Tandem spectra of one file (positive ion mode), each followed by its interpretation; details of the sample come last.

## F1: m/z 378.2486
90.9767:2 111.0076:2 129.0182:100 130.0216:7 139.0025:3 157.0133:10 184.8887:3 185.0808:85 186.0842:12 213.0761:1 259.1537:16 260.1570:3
Likely Tributyl citrate, CCCCOC(=O)CC(O)(CC(=O)OCCCC)C(=O)OCCCC (C18H32O7, [M+NH4]+). Class: Carboxylic acids and derivatives. Elutes at 633 s.
Possible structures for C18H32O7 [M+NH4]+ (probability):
- Tributyl citrate, CCCCOC(=O)CC(O)(CC(=O)OCCCC)C(=O)OCCCC (71%)
- tris(2-methylpropyl) 2-hydroxypropane-1,2,3-tricarboxylate, CC(C)COC(=O)CC(O)(CC(=O)OCC(C)C)C(=O)OCC(C)C (5%)
- dibutyl 2-(1-butylperoxyethenyl)-2-hydroxybutanedioate, C=C(OOCCCC)C(O)(CC(=O)OCCCC)C(=O)OCCCC (3%)
- not listed (21%)
Fragment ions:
- 129.0182 C5H5O4+
- 157.0133 C6H5O5+
- 185.0808 C9H13O4+ loss of C9H23NO3
- 259.1537 C13H23O5+ loss of C5H13NO2

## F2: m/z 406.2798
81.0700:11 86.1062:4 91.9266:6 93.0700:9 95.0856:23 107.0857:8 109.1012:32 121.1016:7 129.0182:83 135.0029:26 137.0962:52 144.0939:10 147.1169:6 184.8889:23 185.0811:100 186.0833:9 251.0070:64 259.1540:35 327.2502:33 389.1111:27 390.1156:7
Likely formula C20H36O7 ([M+NH4]+, ion C20H40NO7+). Elutes at 633 s.
Possible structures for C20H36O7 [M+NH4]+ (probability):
- CCCCCCOC(=O)CC(O)(CC(=O)OCCCC)C(=O)OCCCC (in silico) (12%)
- CCCCCCOC(=O)C(O)(CC(=O)OCCCC)CC(=O)OCCCC (7%)
- not listed (81%)
Fragment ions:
- 81.0700 C6H9+
- 93.0700 C7H9+
- 95.0856 C7H11+
- 107.0857 C8H11+
- 109.1012 C8H13+
- 121.1016 C9H13+
- 129.0182 C5H5O4+
- 137.0962 C9H13O+
- 144.0939 C11H12+•
- 147.1169 C11H15+
- 185.0811 C9H13O4+
- 259.1540 C13H23O5+ loss of C7H17NO2

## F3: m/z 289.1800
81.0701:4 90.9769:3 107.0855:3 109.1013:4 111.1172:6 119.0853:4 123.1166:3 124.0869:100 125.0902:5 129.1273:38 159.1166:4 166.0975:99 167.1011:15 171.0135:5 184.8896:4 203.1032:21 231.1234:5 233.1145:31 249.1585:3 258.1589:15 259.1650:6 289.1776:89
Best ion formula, uncertain: C18H25O3+. The call may need more than this one scan. Elutes at 633 s.

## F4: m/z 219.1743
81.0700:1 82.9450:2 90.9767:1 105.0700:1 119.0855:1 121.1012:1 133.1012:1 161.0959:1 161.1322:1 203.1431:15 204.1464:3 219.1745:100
Likely formula C15H22O ([M+H]+, ion C15H23O+). Elutes at 633 s.
Fragment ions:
- 81.0700 C6H9+ loss of C9H14O
- 105.0700 C8H9+ loss of C7H14O
- 119.0855 C9H11+ loss of C6H12O
- 121.1012 C9H13+ loss of C6H10O
- 133.1012 C10H13+ loss of C5H10O
- 161.0959 C11H13O+ loss of C4H10
- 161.1322 C12H17+ loss of C3H6O
- 203.1431 C14H19O+ loss of CH4
- 219.1745 precursor

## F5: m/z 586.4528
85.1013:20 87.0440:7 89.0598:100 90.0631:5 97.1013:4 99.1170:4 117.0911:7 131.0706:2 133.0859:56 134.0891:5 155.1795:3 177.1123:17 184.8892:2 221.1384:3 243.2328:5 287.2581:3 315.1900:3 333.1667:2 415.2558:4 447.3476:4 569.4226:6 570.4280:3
Tentatively CCCCCCCCCCCOCCOCCOCCOCCOCCOCCOCCOCCOCCO or a related isomer (C29H60O10, [M+NH4]+). Elutes at 634 s.
Possible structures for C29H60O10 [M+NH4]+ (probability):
- CCCCCCCCCCCOCCOCCOCCOCCOCCOCCOCCOCCOCCO (60%)
- not listed (40%)
Fragment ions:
- 85.1013 C6H13+
- 87.0440 C4H7O2+
- 89.0598 C4H9O2+
- 99.1170 C7H15+
- 117.0911 C6H13O2+
- 133.0859 C6H13O3+
- 177.1123 C8H17O4+
- 243.2328 C15H31O2+
- 415.2558 C18H39O10+ loss of C11H25N
- 569.4226 C29H61O10+ loss of NH3

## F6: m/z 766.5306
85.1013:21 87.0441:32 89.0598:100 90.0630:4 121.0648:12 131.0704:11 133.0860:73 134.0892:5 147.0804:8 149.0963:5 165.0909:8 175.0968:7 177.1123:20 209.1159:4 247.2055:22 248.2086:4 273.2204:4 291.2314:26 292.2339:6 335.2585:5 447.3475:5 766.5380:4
Tentatively CCCCCCCCCc1ccc(OCCOCCOCCOCCOCCOCCOCCOCCOCCOCCOCCOCCO)cc1 or a related isomer (C39H72O13, [M+NH4]+). Elutes at 634 s.
Possible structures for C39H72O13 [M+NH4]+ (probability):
- CCCCCCCCCc1ccc(OCCOCCOCCOCCOCCOCCOCCOCCOCCOCCOCCOCCO)cc1 (33%)
- CCCCCCC(C)(C)c1ccc(OCCOCCOCCOCCOCCOCCOCCOCCOCCOCCOCCOCCO)cc1 (4%)
- not listed (63%)
Fragment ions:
- 85.1013 C6H13+
- 87.0441 C4H7O2+
- 89.0598 C4H9O2+
- 121.0648 C8H9O+
- 131.0704 C6H11O3+
- 133.0860 C6H13O3+
- 147.0804 C10H11O+
- 149.0963 C10H13O+
- 165.0909 C10H13O2+
- 175.0968 C8H15O4+
- 177.1123 C8H17O4+
- 209.1159 C12H17O3+
- 247.2055 C17H27O+
- 291.2314 C19H31O2+
- 335.2585 C21H35O3+
- 766.5380 precursor

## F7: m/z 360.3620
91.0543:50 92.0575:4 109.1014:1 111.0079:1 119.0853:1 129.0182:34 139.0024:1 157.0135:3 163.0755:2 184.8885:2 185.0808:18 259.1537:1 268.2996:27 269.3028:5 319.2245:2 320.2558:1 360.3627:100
Likely Cetalkonium, CCCCCCCCCCCCCCCC[N+](C)(C)Cc1ccccc1 or a close isomer (C25H46N, [M]+). Elutes at 634 s.
Possible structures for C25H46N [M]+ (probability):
- Cetalkonium, CCCCCCCCCCCCCCCC[N+](C)(C)Cc1ccccc1 (90%)
- not listed (10%)
Fragment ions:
- 91.0543 C7H7+
- 268.2996 C18H38N+ loss of C7H8
- 360.3627 precursor

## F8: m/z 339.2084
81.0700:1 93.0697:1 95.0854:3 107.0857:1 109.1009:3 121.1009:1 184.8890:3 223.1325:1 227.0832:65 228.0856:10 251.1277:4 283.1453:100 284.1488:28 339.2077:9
Precursor loses C4H8 to 283.1453. Formula candidates: C20H32ClO2+ 0.09; C24H28Na+ 0.08. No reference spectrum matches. Elutes at 635 s.

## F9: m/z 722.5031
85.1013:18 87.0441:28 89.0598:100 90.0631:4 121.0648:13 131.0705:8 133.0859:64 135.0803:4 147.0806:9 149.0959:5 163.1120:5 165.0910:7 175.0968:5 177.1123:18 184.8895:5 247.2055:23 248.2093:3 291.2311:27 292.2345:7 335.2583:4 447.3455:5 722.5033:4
Tentatively CCCCCCCCCc1ccc(OCCOCCOCCOCCOCCOCCOCCOCCOCCOCCOCCO)cc1 or a related isomer (C37H68O12, [M+NH4]+). Elutes at 636 s.
Possible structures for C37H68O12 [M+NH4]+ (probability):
- CCCCCCCCCc1ccc(OCCOCCOCCOCCOCCOCCOCCOCCOCCOCCOCCO)cc1 (34%)
- CCCCCCC(C)(C)c1ccc(OCCOCCOCCOCCOCCOCCOCCOCCOCCOCCOCCO)cc1 (9%)
- CCC(C)CCC(CC)c1ccc(OCCOCCOCCOCCOCCOCCOCCOCCOCCOCCOCCO)cc1 (4%)
- not listed (53%)
Fragment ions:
- 85.1013 C6H13+
- 87.0441 C4H7O2+
- 89.0598 C4H9O2+
- 121.0648 C8H9O+
- 131.0705 C6H11O3+
- 133.0859 C6H13O3+
- 147.0806 C10H11O+
- 149.0959 C10H13O+
- 163.1120 C11H15O+
- 165.0910 C10H13O2+
- 175.0968 C8H15O4+
- 177.1123 C8H17O4+
- 247.2055 C17H27O+
- 291.2311 C19H31O2+
- 335.2583 C21H35O3+
- 722.5033 precursor

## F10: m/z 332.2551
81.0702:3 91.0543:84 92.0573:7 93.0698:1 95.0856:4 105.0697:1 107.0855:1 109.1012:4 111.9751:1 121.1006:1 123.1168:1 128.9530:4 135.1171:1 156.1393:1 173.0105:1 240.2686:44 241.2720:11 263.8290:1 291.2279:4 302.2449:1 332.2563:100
Small ions: 109.1012 C8H13+, 91.0543 C7H7+. No confident formula. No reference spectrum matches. Elutes at 636 s.

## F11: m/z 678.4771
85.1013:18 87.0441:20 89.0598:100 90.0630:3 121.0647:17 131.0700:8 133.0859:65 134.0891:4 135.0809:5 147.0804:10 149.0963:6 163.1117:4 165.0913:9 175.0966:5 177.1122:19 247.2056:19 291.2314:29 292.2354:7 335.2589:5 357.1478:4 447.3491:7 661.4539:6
Tentatively CCCCCCCCCc1ccc(OCCOCCOCCOCCOCCOCCOCCOCCOCCOCCO)cc1 or a related isomer (C35H64O11, [M+NH4]+). Elutes at 638 s.
Possible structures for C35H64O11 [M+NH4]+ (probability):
- CCCCCCCCCc1ccc(OCCOCCOCCOCCOCCOCCOCCOCCOCCOCCO)cc1 (18%)
- CCCCCCC(C)(C)c1ccc(OCCOCCOCCOCCOCCOCCOCCOCCOCCOCCO)cc1 (14%)
- CC(C)CC(C)CC(C)c1ccc(OCCOCCOCCOCCOCCOCCOCCOCCOCCOCCO)cc1 (6%)
- not listed (62%)
Fragment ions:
- 85.1013 C6H13+
- 87.0441 C4H7O2+
- 89.0598 C4H9O2+
- 121.0647 C8H9O+
- 131.0700 C6H11O3+
- 133.0859 C6H13O3+
- 135.0809 C9H11O+
- 147.0804 C10H11O+
- 149.0963 C10H13O+
- 163.1117 C11H15O+
- 165.0913 C10H13O2+
- 175.0966 C8H15O4+
- 177.1122 C8H17O4+
- 247.2056 C17H27O+
- 291.2314 C19H31O2+
- 335.2589 C21H35O3+
- 661.4539 C35H65O11+ loss of NH3

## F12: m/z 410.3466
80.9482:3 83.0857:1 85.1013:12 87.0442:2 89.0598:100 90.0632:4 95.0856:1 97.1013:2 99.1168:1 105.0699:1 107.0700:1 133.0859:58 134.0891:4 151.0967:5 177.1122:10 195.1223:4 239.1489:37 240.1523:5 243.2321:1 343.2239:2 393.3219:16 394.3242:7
Tentatively 2-[2-[2-[2-(2-undecoxyethoxy)ethoxy]ethoxy]ethoxy]ethanol, CCCCCCCCCCCOCCOCCOCCOCCOCCO or a related isomer (C21H44O6, [M+NH4]+). Elutes at 639 s.
Possible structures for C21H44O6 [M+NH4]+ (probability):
- 2-[2-[2-[2-(2-undecoxyethoxy)ethoxy]ethoxy]ethoxy]ethanol, CCCCCCCCCCCOCCOCCOCCOCCOCCO (66%)
- CC(C)CCCCCCCCOCCOCCOCCOCCOCCO (5%)
- not listed (29%)
Fragment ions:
- 85.1013 C6H13+
- 151.0967 C6H15O4+
- 239.1489 C10H23O6+ loss of C11H25N
- 393.3219 C21H45O6+ loss of NH3

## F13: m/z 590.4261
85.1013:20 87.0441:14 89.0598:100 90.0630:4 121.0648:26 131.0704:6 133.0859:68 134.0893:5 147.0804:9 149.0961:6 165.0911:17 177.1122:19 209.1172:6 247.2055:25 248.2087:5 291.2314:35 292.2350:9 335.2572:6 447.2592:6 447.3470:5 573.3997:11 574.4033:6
Tentatively CCCCCCCCCc1ccc(OCCOCCOCCOCCOCCOCCOCCOCCO)cc1 or a related isomer (C31H56O9, [M+NH4]+). Elutes at 639 s.
Possible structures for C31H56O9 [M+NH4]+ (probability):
- CCCCCCCCCc1ccc(OCCOCCOCCOCCOCCOCCOCCOCCO)cc1 (30%)
- CCCCCCC(C)(C)c1ccc(OCCOCCOCCOCCOCCOCCOCCOCCO)cc1 (20%)
- not listed (50%)
Fragment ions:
- 85.1013 C6H13+
- 87.0441 C4H7O2+
- 121.0648 C8H9O+
- 131.0704 C6H11O3+
- 147.0804 C10H11O+
- 149.0961 C10H13O+
- 165.0911 C10H13O2+
- 209.1172 C12H17O3+
- 247.2055 C17H27O+
- 291.2314 C19H31O2+
- 447.2592 C22H39O9+ loss of C9H21N
- 447.3470 C28H47O4+ loss of C3H13NO5
- 573.3997 C31H57O9+ loss of NH3

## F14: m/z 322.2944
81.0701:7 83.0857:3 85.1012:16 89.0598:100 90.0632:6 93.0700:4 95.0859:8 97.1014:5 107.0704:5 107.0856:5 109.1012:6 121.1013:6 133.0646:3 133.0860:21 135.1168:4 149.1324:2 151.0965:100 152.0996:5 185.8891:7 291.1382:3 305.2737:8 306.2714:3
Tentatively 2-[2-(2-undecoxyethoxy)ethoxy]ethanol, CCCCCCCCCCCOCCOCCOCCO or a related isomer (C17H36O4, [M+NH4]+). Elutes at 640 s.
Possible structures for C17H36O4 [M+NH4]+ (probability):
- 2-[2-(2-undecoxyethoxy)ethoxy]ethanol, CCCCCCCCCCCOCCOCCOCCO (66%)
- 2-[2-[2-(9-methyldecoxy)ethoxy]ethoxy]ethanol, CC(C)CCCCCCCCOCCOCCOCCO (7%)
- not listed (27%)
Fragment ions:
- 81.0701 C6H9+
- 85.1012 C6H13+
- 93.0700 C7H9+
- 95.0859 C7H11+
- 97.1014 C7H13+
- 107.0704 C4H11O3+
- 107.0856 C8H11+
- 109.1012 C8H13+
- 121.1013 C9H13+
- 135.1168 C10H15+ loss of C7H25NO4
- 151.0965 C6H15O4+ loss of C11H25N

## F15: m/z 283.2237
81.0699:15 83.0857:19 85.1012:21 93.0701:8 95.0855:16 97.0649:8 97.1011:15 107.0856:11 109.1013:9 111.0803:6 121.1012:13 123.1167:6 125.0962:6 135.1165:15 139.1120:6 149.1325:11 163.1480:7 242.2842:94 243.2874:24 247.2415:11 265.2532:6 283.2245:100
Likely formula C15H32O3 ([M+Na]+, ion C15H32NaO3+). This ion alone may not settle the call. Elutes at 640 s.
Fragment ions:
- 81.0699 C6H9+
- 83.0857 C6H11+
- 85.1012 C6H13+ loss of C9H19NaO3
- 93.0701 C7H9+ loss of C8H23NaO3
- 95.0855 C7H11+ loss of C8H21NaO3
- 97.0649 C6H9O+ loss of C9H23NaO2
- 97.1011 C7H13+ loss of C8H19NaO3
- 107.0856 C8H11+ loss of C7H21NaO3
- 109.1013 C8H13+ loss of C7H19NaO3
- 111.0803 C7H11O+ loss of C8H21NaO2
- 121.1012 C9H13+ loss of C6H19NaO3
- 123.1167 C9H15+ loss of C6H17NaO3
- 125.0962 C8H13O+ loss of C7H19NaO2
- 135.1165 C10H15+ loss of C5H17NaO3
- 139.1120 C9H15O+ loss of C6H17NaO2
- 149.1325 C11H17+ loss of C4H15NaO3
- 163.1480 C12H19+ loss of C3H13NaO3
- 283.2245 precursor

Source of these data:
Source given for the study: environmental samples
Instrument: Q Exactive
Preparation in this study: Seawater extracted on PPL solid-phase cartridges, eluted with methanol; LC-MS/MS in positive mode on a Q Exactive.
Method: positive mode
Extract: PPL solid-phase extraction
Material: seawater dissolved organic matter
Study: Marine DOM Hawaii K-Bay Survey
Tags: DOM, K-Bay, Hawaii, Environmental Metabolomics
